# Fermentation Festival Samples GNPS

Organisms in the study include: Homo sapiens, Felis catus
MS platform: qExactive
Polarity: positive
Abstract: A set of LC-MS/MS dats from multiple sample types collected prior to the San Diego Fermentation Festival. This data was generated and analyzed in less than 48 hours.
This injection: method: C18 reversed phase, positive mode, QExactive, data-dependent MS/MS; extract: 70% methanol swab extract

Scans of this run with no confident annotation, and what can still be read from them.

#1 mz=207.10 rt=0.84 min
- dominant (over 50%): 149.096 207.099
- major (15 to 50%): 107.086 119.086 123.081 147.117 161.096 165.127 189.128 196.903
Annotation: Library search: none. No formula scored well. Fragments with one fitting formula: 149.096 C10H13O+, 123.081 C8H11O+, 107.086 C8H11+.

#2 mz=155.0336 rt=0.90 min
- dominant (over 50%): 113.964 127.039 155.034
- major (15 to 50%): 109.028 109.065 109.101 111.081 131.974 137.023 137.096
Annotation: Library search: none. No formula scored well. Fragments with one fitting formula: 127.039 C6H7O3+, 109.028 C6H5O2+.

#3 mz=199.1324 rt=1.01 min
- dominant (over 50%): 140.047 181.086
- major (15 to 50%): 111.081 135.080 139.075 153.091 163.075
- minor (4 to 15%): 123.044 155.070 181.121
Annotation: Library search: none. No formula scored well. Fragments with one fitting formula: 155.070 C8H11O3+, 111.081 C7H11O+.

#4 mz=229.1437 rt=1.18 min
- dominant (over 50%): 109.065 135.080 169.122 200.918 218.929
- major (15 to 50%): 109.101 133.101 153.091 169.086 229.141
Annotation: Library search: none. No formula scored well. Fragments with one fitting formula: 169.122 C10H17O2+, 109.101 C8H13+, 109.065 C7H9O+.

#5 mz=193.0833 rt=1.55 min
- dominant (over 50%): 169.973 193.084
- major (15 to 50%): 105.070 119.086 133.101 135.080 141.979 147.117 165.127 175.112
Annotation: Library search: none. No formula scored well.

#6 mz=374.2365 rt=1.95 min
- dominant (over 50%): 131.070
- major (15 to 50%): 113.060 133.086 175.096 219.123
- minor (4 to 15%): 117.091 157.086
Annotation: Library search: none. No formula scored well. Fragments with one fitting formula: 133.086 C6H13O3+, 131.070 C6H11O3+, 113.060 C6H9O2+. Often a marker: 133.086 (polyethylene glycol unit); isomers are possible.

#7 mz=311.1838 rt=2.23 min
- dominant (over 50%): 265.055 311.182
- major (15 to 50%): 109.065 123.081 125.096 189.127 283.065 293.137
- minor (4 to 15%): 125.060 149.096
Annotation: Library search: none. No formula scored well. Fragments with one fitting formula: 125.096 C8H13O+, 123.081 C8H11O+, 109.065 C7H9O+.

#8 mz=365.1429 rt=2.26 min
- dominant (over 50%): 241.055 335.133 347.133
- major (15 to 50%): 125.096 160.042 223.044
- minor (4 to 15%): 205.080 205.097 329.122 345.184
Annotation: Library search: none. No formula scored well. Fragments with one fitting formula: 125.096 C8H13O+.

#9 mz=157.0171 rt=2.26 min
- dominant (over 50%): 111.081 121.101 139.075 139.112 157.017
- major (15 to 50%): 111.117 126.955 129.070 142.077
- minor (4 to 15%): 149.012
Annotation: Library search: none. No formula scored well.

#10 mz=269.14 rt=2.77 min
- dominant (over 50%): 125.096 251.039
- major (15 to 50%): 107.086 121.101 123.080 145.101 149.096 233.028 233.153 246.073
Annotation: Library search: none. No formula scored well. Fragments with one fitting formula: 149.096 C10H13O+, 125.096 C8H13O+, 107.086 C8H11+.

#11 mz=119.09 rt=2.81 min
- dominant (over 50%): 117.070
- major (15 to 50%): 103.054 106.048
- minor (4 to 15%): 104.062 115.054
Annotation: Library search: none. No formula scored well.

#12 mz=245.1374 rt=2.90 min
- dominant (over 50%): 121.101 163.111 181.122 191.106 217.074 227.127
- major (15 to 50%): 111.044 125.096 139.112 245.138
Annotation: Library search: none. No formula scored well. Fragments with one fitting formula: 139.112 C9H15O+, 125.096 C8H13O+, 111.044 C6H7O2+.

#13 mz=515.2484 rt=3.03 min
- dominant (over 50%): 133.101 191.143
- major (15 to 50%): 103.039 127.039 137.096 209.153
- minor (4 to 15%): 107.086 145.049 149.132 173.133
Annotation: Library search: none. No formula scored well. Fragments with one fitting formula: 137.096 C9H13O+, 133.101 C10H13+, 127.039 C6H7O3+.

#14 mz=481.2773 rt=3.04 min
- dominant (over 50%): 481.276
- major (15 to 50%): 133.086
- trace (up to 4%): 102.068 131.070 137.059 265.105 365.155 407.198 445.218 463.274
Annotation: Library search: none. No formula scored well. Fragments with one fitting formula: 133.086 C6H13O3+, 131.070 C6H11O3+. Often a marker: 133.086 (polyethylene glycol unit); isomers are possible.

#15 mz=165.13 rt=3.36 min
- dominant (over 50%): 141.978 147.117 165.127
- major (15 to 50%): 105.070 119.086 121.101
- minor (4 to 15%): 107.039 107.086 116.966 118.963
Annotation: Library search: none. No formula scored well.
